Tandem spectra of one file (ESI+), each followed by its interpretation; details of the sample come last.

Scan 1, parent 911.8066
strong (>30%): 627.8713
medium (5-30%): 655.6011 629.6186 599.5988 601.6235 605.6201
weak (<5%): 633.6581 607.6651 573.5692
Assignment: Ion formula C57H108NaO6+; adduct and structure open. A better scan would help confirm this. Retention 29.1 min.

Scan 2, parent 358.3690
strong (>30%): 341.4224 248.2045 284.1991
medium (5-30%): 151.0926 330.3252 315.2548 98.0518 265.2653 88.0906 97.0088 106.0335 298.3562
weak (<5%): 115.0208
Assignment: Ion formula probably C22H48NO2+. Retention 29.1 min.

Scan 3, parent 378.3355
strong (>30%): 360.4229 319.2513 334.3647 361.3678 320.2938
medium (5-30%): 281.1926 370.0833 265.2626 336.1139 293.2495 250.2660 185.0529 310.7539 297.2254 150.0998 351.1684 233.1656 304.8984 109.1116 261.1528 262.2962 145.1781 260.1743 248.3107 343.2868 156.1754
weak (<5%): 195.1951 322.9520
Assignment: Ion formula C22H45NNaO2+; adduct and structure open. Another ion of the same compound would help confirm this. Some main peaks are unassigned, so the spectrum may be mixed. Retention 29.3 min.

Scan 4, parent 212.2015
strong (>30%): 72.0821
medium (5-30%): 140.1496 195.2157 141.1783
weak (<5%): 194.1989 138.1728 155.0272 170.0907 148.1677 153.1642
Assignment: Ion formula probably C13H26NO+. Retention 29.4 min.

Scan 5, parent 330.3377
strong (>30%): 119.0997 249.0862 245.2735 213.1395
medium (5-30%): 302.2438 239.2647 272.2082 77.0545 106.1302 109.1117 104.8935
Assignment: Ion formula probably C20H44NO2+. Some main peaks are unassigned, so the spectrum may be mixed. Retention 29.2 min.

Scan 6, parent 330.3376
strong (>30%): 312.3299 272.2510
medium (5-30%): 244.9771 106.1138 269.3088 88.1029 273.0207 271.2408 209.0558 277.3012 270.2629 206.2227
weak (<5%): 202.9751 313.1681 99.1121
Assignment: Ion formula probably C20H44NO2+. Some main peaks are unassigned, so the spectrum may be mixed. Retention 29.3 min.

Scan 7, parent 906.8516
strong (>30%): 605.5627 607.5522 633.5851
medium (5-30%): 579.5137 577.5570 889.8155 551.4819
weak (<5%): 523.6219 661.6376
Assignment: Ion formula C57H112NO6+; adduct and structure open. Retention 29.1 min.

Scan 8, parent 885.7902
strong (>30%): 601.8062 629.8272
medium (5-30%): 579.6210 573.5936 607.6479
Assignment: Ion formula C55H106NaO6+; adduct and structure open. A better scan would help confirm this. Some main peaks are unassigned, so the spectrum may be mixed. Retention 29.1 min.

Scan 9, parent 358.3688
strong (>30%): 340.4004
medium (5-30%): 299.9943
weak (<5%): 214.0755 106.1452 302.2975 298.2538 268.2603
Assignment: Ion formula probably C22H48NO2+. A better scan would help confirm this. Some main peaks are unassigned, so the spectrum may be mixed. Retention 29.4 min.

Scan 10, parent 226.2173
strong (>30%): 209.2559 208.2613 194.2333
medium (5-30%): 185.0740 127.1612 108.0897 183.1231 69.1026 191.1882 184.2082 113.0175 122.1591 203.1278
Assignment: Ion formula probably C14H28NO+. A better scan would help confirm this. Some main peaks are unassigned, so the spectrum may be mixed. Retention 29.2 min.

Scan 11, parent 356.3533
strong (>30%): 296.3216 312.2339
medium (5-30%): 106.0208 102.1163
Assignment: Ion formula C22H46NO2+; adduct and structure open. Some main peaks are unassigned, so the spectrum may be mixed. Retention 29.3 min.

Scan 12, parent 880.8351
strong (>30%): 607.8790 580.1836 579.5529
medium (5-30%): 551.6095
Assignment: Ion formula probably C55H110NO6+. Some main peaks are unassigned, so the spectrum may be mixed. Retention 29.1 min.

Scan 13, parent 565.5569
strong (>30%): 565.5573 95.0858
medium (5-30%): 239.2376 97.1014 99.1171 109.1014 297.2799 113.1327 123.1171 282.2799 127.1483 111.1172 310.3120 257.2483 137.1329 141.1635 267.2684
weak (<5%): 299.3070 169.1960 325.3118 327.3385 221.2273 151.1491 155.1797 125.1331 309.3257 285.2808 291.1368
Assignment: Formula candidates: C37H73O3+ (score 0.81, explains 78%). The first would be C37H72O3 as [M+H]+. Assuming C37H73O3+: assigned ions: 325.3118 C21H41O2+, 297.2799 C19H37O2+, 285.2808 C18H37O2+, 267.2684 C18H35O+, 257.2483 C16H33O2+, 239.2376 C16H31O+, 221.2273 C16H29+, 169.1960 C12H25+, 155.1797 C11H23+, 151.1491 C11H19+, 141.1635 C10H21+, 137.1329 C10H17+, 127.1483 C9H19+, 125.1331 C9H17+, 123.1171 C9H15+, 113.1327 C8H17+, 111.1172 C8H15+, 109.1014 C8H13+, 99.1171 C7H15+, 97.1014 C7H13+, 95.0858 C7H11+. Retention 29.4 min.

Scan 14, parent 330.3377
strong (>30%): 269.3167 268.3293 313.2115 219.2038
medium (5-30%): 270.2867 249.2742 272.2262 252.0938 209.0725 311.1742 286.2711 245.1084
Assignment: Ion formula probably C20H44NO2+. Some main peaks are unassigned, so the spectrum may be mixed. Retention 29.5 min.

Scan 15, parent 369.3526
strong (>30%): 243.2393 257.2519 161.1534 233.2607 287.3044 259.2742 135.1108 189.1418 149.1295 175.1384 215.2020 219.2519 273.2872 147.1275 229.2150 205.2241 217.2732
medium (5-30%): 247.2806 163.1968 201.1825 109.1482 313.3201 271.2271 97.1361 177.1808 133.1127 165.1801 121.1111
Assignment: Ion formula C27H45+; adduct and structure open. A better scan would help confirm this. Some main peaks are unassigned, so the spectrum may be mixed. Retention 29.2 min.

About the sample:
Species: Homo sapiens
MS platform: LTQ Orbitrap Velos
Treatment: viral protein NSP5 C145A mutant plasmid
Time: 48 h
Strain: HEK293T
Material: cells
Data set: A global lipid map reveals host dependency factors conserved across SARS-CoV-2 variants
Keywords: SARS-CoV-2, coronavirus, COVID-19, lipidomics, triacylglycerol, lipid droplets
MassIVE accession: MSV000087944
